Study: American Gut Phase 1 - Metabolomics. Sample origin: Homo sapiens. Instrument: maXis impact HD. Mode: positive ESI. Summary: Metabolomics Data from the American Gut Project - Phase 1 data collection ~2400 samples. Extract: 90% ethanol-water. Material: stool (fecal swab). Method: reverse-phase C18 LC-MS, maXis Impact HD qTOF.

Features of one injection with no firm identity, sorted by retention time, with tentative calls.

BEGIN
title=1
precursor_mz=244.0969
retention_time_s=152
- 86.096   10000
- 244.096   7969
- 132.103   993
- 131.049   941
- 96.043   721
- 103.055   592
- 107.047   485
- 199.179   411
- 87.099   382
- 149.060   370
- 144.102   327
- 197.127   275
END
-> Best ion formula, uncertain: C14H14NO3+. A better scan would help confirm this.

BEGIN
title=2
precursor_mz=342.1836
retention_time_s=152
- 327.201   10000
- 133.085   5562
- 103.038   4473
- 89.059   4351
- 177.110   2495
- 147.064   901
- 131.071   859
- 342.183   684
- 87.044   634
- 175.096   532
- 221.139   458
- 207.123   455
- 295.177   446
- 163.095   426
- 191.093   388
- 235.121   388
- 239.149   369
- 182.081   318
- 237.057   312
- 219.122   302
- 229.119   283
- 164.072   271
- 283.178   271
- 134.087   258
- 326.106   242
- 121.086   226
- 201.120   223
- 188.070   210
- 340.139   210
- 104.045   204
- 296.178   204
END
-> Reads as magnesium adduct ion (MgC18H28N3S+). (p = 0.64)

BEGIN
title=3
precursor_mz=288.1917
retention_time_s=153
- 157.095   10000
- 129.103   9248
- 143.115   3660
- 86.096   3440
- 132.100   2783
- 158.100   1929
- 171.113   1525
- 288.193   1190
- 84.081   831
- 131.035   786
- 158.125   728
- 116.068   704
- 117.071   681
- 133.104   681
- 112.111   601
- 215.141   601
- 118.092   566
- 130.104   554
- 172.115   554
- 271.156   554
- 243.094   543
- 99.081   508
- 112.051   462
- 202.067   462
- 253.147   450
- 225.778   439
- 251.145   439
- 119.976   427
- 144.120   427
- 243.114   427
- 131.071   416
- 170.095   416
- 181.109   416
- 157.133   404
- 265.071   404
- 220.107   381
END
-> Ion formula C13H26N3O4+; adduct and structure open. A better scan would help confirm this.

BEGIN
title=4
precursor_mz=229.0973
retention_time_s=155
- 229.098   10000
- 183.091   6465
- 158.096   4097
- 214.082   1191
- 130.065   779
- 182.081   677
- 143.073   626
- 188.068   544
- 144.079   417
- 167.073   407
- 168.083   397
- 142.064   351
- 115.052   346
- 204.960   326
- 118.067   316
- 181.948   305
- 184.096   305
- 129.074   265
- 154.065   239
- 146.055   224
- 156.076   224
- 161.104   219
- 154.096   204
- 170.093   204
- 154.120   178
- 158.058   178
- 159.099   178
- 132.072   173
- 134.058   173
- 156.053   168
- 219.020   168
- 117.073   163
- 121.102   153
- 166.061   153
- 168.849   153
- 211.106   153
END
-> Best ion formula, uncertain: C13H13N2O2+. (p = 0.75).
Fragment ions: 130.065 C9H8N+ loss of C4H5NO2; 142.064 C10H8N+ loss of C3H5NO2; 158.096 C11H12N+ loss of C2HNO2; 183.091 C12H11N2+ loss of CH2O2; 229.098 precursor

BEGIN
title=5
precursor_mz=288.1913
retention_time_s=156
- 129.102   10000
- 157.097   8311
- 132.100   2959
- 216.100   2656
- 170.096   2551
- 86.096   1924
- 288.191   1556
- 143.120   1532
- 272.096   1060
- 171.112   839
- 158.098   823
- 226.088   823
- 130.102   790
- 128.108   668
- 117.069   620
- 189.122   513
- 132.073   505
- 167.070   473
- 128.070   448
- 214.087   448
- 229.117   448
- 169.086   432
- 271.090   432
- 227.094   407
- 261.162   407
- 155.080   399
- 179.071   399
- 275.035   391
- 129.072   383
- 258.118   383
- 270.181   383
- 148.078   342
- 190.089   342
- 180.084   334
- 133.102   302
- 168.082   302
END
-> Ion C13H26N3O4+, likely [M+H]+ of C13H25N3O4; structure open. A better scan would help confirm this. (p = 0.92).
Fragment ions: 86.096 C5H12N+; 117.069 C9H9+; 128.070 C6H10NO2+; 128.108 C7H14NO+; 129.102 C6H13N2O+; 157.097 C7H13N2O2+; 169.086 C9H13O3+; 170.096 C12H12N+; 171.112 C8H15N2O2+; 288.191 precursor
Chance of each structure for C13H25N3O4 [M+H]+: Gly-Val-Leu, CC(C)CC(NC(=O)C(NC(=O)CN)C(C)C)C(=O)O, p=0.14; Gly-Leu-Val, CC(C)CC(NC(=O)CN)C(=O)NC(C(=O)O)C(C)C, p=0.10; Gly-Val-Ile, CCC(C)C(NC(=O)C(NC(=O)CN)C(C)C)C(=O)O, p=0.08; Gly-Ile-Val, CCC(C)C(NC(=O)CN)C(=O)NC(C(=O)O)C(C)C, p=0.06; other, p=0.62

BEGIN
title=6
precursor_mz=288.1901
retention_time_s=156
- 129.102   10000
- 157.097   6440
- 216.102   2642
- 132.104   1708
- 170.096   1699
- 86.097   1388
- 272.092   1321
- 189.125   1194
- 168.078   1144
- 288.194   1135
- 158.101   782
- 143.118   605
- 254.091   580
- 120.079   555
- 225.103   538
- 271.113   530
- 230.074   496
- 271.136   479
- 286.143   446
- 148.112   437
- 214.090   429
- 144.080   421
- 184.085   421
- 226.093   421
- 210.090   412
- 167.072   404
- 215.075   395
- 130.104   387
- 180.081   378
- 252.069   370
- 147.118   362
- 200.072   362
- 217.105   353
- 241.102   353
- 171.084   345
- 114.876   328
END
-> Ion C13H26N3O4+, likely [M+H]+ of C13H25N3O4; structure open. A better scan would help confirm this. (p = 0.81).
Fragment ions: 86.097 C5H12N+; 129.102 C6H13N2O+; 143.118 C7H15N2O+; 144.080 C10H10N+; 148.112 C10H14N+; 157.097 C7H13N2O2+; 168.078 C9H12O3+•; 170.096 C12H12N+; 288.194 precursor
Chance of each structure for C13H25N3O4 [M+H]+: Gly-Val-Leu, CC(C)CC(NC(=O)C(NC(=O)CN)C(C)C)C(=O)O, p=0.13; Gly-Leu-Val, CC(C)CC(NC(=O)CN)C(=O)NC(C(=O)O)C(C)C, p=0.09; Gly-Val-Ile, CCC(C)C(NC(=O)C(NC(=O)CN)C(C)C)C(=O)O, p=0.08; Gly-Ile-Val, CCC(C)C(NC(=O)CN)C(=O)NC(C(=O)O)C(C)C, p=0.06; other, p=0.64

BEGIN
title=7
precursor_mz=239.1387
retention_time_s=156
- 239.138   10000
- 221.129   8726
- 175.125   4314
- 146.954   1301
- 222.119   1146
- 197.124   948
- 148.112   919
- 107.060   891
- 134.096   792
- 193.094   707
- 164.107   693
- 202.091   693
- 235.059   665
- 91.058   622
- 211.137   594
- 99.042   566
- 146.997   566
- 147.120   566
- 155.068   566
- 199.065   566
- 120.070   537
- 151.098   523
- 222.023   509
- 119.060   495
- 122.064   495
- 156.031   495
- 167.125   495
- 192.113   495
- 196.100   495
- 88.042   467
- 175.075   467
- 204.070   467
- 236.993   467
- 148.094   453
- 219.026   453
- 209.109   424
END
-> Ion formula C12H19N2O3+; adduct and structure open.

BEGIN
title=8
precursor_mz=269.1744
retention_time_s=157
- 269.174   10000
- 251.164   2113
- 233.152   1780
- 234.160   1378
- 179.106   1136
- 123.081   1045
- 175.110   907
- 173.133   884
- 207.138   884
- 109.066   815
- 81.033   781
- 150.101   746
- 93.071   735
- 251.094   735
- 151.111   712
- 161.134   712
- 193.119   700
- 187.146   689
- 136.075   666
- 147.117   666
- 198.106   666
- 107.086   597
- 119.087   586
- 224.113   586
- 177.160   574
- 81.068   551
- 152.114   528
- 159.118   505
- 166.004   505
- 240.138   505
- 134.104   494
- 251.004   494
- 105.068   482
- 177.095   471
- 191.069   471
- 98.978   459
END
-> Ion formula C15H25O4+; adduct and structure open.

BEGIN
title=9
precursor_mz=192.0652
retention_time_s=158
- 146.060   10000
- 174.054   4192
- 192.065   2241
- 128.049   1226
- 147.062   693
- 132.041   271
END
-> [M+H]+ of C10H9NO3, probably (2-oxo-2,3-dihydro-1H-indol-3-yl)acetic acid, O=C(O)CC1C(O)=Nc2ccccc21. (p = 0.78).
Fragment ions: 128.049 C9H6N+ loss of CH2O2 + H2O; 146.060 C9H8NO+ loss of CH2O2; 174.054 C10H8NO2+ loss of H2O; 192.065 precursor
Chance of each structure for C10H9NO3 [M+H]+: (2-oxo-2,3-dihydro-1H-indol-3-yl)acetic acid, O=C(O)CC1C(O)=Nc2ccccc21, p=0.78; 4-hydroxy-1,2-dihydroquinoline-2-carboxylic acid, O=C(O)C1C=C(O)c2ccccc2N1, p=0.03; other, p=0.19

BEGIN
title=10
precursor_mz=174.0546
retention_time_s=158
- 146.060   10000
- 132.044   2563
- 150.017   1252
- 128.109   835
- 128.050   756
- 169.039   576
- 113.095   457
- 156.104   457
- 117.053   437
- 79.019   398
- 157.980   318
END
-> Ion formula C10H8NO2+; adduct and structure open. A better scan would help confirm this. (p = 0.97).
Fragment ions: 132.044 C8H6NO+ loss of C2H2O; 146.060 C9H8NO+ loss of CO
Chance of each structure: N-Phenylmaleimide, O=C1C=CC(=O)N1c1ccccc1 as [M+H]+, p=0.08; (2-oxo-2,3-dihydro-1H-indol-3-yl)acetic acid, O=C(O)CC1C(O)=Nc2ccccc21 as [M+H-H2O]+, p=0.05; other, p=0.87

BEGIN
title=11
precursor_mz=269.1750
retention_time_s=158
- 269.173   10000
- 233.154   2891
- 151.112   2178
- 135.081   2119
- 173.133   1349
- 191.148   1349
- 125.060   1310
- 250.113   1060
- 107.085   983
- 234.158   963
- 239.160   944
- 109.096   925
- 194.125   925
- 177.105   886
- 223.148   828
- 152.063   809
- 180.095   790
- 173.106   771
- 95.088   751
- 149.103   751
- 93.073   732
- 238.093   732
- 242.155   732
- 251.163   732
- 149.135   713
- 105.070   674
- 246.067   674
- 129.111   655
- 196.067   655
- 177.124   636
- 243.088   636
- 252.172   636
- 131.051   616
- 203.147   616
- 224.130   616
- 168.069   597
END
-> Ion formula C15H25O4+; adduct and structure open. A better scan would help confirm this.

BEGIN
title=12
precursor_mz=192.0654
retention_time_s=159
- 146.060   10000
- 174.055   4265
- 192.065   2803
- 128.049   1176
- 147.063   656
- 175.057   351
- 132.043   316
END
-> [M+H]+ of C10H9NO3, probably (2-oxo-2,3-dihydro-1H-indol-3-yl)acetic acid, O=C(O)CC1C(O)=Nc2ccccc21. Likely class: Indoles and derivatives. (p = 0.78).
Fragment ions: 128.049 C9H6N+ loss of CH2O2 + H2O; 146.060 C9H8NO+ loss of CH2O2; 174.055 C10H8NO2+ loss of H2O; 192.065 precursor
Chance of each structure for C10H9NO3 [M+H]+: (2-oxo-2,3-dihydro-1H-indol-3-yl)acetic acid, O=C(O)CC1C(O)=Nc2ccccc21, p=0.78; 4-hydroxy-1,2-dihydroquinoline-2-carboxylic acid, O=C(O)C1C=C(O)c2ccccc2N1, p=0.03; other, p=0.19

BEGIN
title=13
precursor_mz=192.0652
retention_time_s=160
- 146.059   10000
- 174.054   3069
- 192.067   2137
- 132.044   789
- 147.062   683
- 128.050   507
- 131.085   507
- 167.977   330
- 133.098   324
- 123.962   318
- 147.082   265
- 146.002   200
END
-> Ion C10H10NO3+, likely [M+H]+ of C10H9NO3; structure open. A better scan would help confirm this. (p = 0.93).
Fragment ions: 128.050 C9H6N+ loss of CH2O2 + H2O; 132.044 C8H6NO+ loss of C2H4O2; 146.059 C9H8NO+ loss of CH2O2; 174.054 C10H8NO2+ loss of H2O; 192.067 precursor
Chance of each structure for C10H9NO3 [M+H]+: (2-oxo-2,3-dihydro-1H-indol-3-yl)acetic acid, O=C(O)CC1C(O)=Nc2ccccc21, p=0.20; 3-oxo-2,4-dihydro-1H-quinoline-2-carboxylic acid, O=C(O)C1Nc2ccccc2CC1=O, p=0.06; 2-oxo-1,2,3,4-tetrahydroquinoline-4-carboxylic acid, O=C(O)C1CC(O)=Nc2ccccc21, p=0.03; 5-hydroxyindole-3-acetic acid, O=C(O)Cc1c[nH]c2ccc(O)cc12, p=0.03; other, p=0.68

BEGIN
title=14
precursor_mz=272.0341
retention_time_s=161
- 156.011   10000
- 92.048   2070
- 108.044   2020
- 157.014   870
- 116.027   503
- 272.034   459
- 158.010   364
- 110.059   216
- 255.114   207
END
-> [M+H]+ of C9H10N4O2S2; best candidate, uncertain: sulfamethizole, Cc1nnc(NS(=O)(=O)c2ccc(N)cc2)s1. The selected precursor is its M+1 isotope peak. (p = 0.62)

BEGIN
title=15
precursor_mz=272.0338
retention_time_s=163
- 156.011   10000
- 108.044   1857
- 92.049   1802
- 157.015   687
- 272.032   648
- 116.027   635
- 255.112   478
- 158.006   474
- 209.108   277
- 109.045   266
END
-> Small ions: 92.049 C6H6N+. Formula candidates: C9H10N3O5S+, score 0.34. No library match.
